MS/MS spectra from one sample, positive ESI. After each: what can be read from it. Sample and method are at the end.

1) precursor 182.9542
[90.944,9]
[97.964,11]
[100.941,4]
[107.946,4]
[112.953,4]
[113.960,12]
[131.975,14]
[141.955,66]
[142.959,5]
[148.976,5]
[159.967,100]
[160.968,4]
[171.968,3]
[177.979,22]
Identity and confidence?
Likely inorganic or metal-containing ion. Estimated probability 0.80. Eluted at 112 s.

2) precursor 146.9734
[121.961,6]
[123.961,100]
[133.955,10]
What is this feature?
Likely inorganic or metal-containing ion. Estimated probability 0.80. Eluted at 292 s.

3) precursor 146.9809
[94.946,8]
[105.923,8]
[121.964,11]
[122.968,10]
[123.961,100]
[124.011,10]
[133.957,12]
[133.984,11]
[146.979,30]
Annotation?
Likely inorganic or metal-containing ion. Estimated probability 0.80. Eluted at 231 s.

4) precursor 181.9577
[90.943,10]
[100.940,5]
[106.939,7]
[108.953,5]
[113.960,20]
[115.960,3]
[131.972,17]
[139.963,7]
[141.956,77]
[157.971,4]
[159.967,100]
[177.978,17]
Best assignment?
Likely inorganic or metal-containing ion. Estimated probability 0.80. Eluted at 10 s.

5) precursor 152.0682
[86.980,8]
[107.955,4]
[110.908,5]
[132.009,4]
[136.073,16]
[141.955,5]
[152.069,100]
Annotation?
Best ion formula, uncertain: C6H11NNaO2+. Eluted at 155 s.

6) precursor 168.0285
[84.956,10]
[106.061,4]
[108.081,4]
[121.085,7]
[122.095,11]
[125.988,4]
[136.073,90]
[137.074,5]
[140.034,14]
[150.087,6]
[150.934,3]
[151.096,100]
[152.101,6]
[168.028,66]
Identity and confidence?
Losses from the precursor: CO to 140.034. Eluted at 174 s.

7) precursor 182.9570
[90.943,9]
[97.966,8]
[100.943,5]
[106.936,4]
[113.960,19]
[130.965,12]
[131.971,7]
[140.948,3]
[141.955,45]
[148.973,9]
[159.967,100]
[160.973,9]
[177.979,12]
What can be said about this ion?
Likely inorganic or metal-containing ion. Estimated probability 0.80. Eluted at 79 s.

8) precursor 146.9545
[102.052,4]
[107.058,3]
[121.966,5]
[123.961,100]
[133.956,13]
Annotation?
Likely inorganic or metal-containing ion. Estimated probability 0.80. Eluted at 279 s.

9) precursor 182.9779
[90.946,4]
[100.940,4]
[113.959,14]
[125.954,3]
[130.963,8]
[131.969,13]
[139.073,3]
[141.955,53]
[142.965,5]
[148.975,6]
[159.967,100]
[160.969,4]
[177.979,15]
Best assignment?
Likely inorganic or metal-containing ion. Estimated probability 0.80. Eluted at 84 s.

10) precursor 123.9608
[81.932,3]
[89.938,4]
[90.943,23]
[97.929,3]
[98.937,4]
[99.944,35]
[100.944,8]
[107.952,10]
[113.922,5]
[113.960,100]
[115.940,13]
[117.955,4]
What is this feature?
Likely inorganic or metal-containing ion. Estimated probability 0.80. Eluted at 271 s.

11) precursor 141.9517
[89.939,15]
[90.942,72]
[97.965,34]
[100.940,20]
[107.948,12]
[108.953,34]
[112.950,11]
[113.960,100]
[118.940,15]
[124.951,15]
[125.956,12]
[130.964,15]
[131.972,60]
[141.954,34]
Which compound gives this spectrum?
Likely inorganic or metal-containing ion. Estimated probability 0.80. Eluted at 264 s.

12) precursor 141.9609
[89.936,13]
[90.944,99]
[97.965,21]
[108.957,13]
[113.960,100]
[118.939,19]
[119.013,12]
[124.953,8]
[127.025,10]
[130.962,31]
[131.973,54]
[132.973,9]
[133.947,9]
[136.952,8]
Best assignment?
Likely inorganic or metal-containing ion. Estimated probability 0.80. Eluted at 234 s.

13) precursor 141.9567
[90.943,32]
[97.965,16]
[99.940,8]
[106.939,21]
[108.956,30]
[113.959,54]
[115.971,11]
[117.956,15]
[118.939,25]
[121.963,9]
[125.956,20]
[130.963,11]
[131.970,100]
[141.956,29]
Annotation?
Likely inorganic or metal-containing ion. Estimated probability 0.80. Eluted at 221 s.

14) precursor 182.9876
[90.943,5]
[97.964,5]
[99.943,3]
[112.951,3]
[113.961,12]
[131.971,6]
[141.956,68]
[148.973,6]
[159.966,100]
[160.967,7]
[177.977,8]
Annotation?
Likely inorganic or metal-containing ion. Estimated probability 0.80. Eluted at 267 s.

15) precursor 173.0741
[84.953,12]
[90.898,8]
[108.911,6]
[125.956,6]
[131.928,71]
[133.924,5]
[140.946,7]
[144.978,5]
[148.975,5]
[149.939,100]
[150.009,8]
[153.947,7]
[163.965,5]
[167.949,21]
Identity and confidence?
Likely inorganic or metal-containing ion. Estimated probability 0.80. Eluted at 259 s.

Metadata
Source: Homo sapiens
MS platform: maXis
Run type: standard
Title: DrugMetabolism
